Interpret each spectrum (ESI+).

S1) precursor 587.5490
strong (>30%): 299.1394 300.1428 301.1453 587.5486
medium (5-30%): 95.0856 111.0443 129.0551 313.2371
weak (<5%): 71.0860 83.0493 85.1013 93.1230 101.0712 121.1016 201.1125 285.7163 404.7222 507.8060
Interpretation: Best ion formula, uncertain: C36H72N2NaO2+. This ion alone may not settle the call. RT 360 s.

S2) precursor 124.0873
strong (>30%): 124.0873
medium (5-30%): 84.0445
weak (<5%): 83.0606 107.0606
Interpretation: The ion is C6H10N3+. RT 361 s.

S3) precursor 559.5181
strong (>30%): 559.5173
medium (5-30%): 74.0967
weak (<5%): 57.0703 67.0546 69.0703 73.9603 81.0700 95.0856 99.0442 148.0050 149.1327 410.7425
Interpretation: Formula candidates: C36H67N2O2+, score 0.34. Small ions: 149.1327 C11H17+, 99.0442 C5H7O2+, 95.0856 C7H11+, 81.0700 C6H9+, 74.0967 C4H12N+, 69.0703 C5H9+, 67.0546 C5H7+, 57.0703 C4H9+. RT 360 s.

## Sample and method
Organism: Mus musculus
Instrument: Q Exactive
Material: blood plasma
Time: 10 weeks
Project: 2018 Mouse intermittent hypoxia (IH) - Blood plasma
Tags: intermittent hypoxia, Blood plasma
Repository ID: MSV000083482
